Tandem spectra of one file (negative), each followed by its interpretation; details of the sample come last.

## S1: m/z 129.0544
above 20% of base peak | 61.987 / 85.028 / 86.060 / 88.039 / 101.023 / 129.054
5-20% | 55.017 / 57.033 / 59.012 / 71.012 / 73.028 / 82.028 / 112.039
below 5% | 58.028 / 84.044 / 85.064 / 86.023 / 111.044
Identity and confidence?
Losses from the precursor: C2H4 to 101.023. Fragments with one fitting formula: 88.039 C3H6NO2-, 73.028 C3H5O2-, 71.012 C3H3O2-, 59.012 C2H3O2-, 57.033 C3H5O-, 55.017 C3H3O-. The spectrum may be mixed. Eluted at 12.0 min. Collision energy 30.

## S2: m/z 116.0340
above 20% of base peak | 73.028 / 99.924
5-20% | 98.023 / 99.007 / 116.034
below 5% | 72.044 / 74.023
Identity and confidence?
Composition C4H6NO3-; not identified further. The spectrum may be mixed. Eluted at 12.0 min. Collision energy 30.

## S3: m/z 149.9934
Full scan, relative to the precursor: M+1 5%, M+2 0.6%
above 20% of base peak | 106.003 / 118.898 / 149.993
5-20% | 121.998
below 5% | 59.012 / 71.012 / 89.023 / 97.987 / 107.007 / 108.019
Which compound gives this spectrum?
Likely formula C5HN3O3 ([M-H]-, ion C5N3O3-). Eluted at 12.0 min. Collision energy 30.
Fragment ions: m/z 106.003 C4N3O- (CO2 lost); m/z 121.998 C4N3O2- (CO lost); m/z 149.993 precursor
Possible structures for C5HN3O3 [M-H]- (probability): [1,3]oxazolo[5,4-d]pyrimidine-2,5-dione, O=C1N=CC2=NC(=O)OC2=N1 0.06; [1,2]oxazolo[3,4-d]pyridazine-3,7-dione, O=C1N=NC=C2C(=O)ON=C12 0.05; something else 0.89

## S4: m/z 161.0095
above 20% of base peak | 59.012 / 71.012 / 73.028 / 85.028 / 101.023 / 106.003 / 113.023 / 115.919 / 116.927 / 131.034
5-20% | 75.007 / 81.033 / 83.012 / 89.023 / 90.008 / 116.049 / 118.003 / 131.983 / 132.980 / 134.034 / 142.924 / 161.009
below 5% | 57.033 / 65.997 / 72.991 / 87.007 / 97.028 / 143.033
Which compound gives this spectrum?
Fragments with one fitting formula: 89.023 C3H5O3-, 73.028 C3H5O2-, 71.012 C3H3O2-, 59.012 C2H3O2-. The spectrum may be mixed. Eluted at 12.0 min. Collision energy 30.

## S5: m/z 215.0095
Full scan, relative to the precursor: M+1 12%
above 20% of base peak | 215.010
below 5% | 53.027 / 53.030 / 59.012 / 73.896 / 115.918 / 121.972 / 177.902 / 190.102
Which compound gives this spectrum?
Reads as inorganic or metal-containing ion. This scan alone may not settle the call. Eluted at 12.1 min. Collision energy 30.

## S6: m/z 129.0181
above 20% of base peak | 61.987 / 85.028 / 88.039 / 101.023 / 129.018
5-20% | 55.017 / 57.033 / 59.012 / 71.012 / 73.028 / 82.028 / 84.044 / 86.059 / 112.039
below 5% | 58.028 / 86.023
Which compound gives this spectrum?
Ion formula probably C5H5O4-. May be an in-source fragment. The spectrum may be mixed. Eluted at 12.0 min. Collision energy 30.

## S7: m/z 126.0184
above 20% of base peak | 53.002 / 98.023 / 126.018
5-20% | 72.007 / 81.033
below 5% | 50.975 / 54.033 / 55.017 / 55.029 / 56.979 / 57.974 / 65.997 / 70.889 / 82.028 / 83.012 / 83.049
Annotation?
Likely formula C5H5NO3 ([M-H]-, ion C5H4NO3-). The spectrum may be mixed. Eluted at 12.0 min. Collision energy 30.
Fragment ions: m/z 53.002 C3HO- (C2H3NO2 lost); m/z 54.033 C3H4N- (C2O3 lost); m/z 55.017 C3H3O- (C2HNO2 lost); m/z 65.997 C3NO- (C2H4O2 lost); m/z 72.007 C2H2NO2- (C3H2O lost); m/z 82.028 C4H4NO- (CO2 lost); m/z 83.012 C4H3O2- (HNCO lost); m/z 98.023 C4H4NO2- (CO lost); m/z 126.018 precursor

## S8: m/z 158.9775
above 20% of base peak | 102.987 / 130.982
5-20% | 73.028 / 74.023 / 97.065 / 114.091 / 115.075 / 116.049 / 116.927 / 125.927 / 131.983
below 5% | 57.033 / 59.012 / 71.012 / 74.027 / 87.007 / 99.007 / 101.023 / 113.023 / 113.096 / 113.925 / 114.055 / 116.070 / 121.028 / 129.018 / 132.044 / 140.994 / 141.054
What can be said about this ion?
Losses from the precursor: CO to 130.982. The spectrum may be mixed. Eluted at 12.0 min. Collision energy 30.

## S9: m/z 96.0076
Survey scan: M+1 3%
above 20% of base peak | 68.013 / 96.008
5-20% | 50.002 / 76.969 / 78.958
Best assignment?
Losses from the precursor: CO to 68.013, CH2O2 to 50.002. Fragments with one fitting formula: 68.013 C3H2NO-. Eluted at 12.0 min. Collision energy 30.

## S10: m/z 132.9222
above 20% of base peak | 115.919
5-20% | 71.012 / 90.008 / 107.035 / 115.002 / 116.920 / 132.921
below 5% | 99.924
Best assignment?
Not annotated. The spectrum may be mixed. Eluted at 12.0 min. Collision energy 30.

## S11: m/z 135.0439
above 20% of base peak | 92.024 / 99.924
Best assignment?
Likely formula C8H8O2 ([M-H]-, ion C8H7O2-). The spectrum may be mixed. Eluted at 12.1 min. Collision energy 30.
Possible structures for C8H8O2 [M-H]- (probability): Phenylacetic acid, O=C(O)Cc1ccccc1 0.12; 4-Hydroxyacetophenone, CC(=O)c1ccc(O)cc1 0.07; 3-Hydroxyacetophenone, CC(=O)c1cccc(O)c1 0.06; CC(O)=C1C=CC=CC1=O 0.04; 4-Methylbenzoic acid, Cc1ccc(C(=O)O)cc1 0.03; something else 0.68

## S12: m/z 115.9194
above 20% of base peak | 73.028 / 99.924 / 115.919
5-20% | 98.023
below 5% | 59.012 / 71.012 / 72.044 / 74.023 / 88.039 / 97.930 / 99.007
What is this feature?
Reads as inorganic or metal-containing ion. The spectrum may be mixed. Eluted at 12.0 min. Collision energy 30.

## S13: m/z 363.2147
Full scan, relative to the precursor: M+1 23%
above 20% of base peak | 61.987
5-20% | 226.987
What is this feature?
Ranked ion formulas (unconfirmed): C16H31N2O7- (score 0.12, explains 65%). Eluted at 12.0 min. Collision energy 30.

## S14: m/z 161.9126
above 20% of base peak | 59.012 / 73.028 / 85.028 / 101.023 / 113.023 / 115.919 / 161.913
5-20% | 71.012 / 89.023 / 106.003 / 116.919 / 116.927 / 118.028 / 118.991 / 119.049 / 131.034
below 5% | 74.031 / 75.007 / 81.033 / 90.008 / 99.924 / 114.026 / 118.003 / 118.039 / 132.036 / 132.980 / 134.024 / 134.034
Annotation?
No annotation. The spectrum may be mixed. Eluted at 12.0 min. Collision energy 30.

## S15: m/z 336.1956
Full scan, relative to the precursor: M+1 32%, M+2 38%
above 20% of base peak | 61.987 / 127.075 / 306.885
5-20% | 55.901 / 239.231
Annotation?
Ranked ion formulas (unconfirmed): C16H31ClNO4- (score 0.09, explains 62%). Eluted at 12.0 min. Collision energy 30.

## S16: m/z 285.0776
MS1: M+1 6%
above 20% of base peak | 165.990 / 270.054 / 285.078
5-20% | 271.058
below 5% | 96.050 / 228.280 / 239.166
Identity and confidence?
Likely iron adduct ion: FeC13H20NONa-. Eluted at 12.0 min. Collision energy 30.

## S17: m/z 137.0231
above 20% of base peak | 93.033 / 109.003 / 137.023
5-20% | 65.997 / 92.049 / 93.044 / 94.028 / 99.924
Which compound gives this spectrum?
Ion formula probably C7H5O3-. This scan alone may not settle the call. The spectrum may be mixed. Eluted at 12.0 min. Collision energy 30.

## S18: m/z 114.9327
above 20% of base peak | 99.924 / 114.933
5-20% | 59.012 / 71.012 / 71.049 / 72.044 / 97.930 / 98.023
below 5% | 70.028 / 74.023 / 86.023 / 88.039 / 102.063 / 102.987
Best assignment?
Unknown. The spectrum may be mixed. Eluted at 12.0 min. Collision energy 30.

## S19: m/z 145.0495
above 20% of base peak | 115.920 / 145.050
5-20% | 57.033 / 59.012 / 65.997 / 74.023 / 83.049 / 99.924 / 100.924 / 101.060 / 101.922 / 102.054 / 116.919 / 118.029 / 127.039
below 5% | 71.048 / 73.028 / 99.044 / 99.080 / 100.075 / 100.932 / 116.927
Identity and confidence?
Ion formula probably C6H9O4-. Much of the strong signal is not assigned to this ion. The spectrum may be mixed. Eluted at 12.0 min. Collision energy 30.

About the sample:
Species: Mus musculus
Mass spectrometer: Thermo Q Exactive Orbitrap
Run details: time: day 21 after surgery; treatment: unilateral ischemia-reperfusion (UIR); material: kidney; method: negative mode; strain: C57BL/6; surgery: UIR
Dataset: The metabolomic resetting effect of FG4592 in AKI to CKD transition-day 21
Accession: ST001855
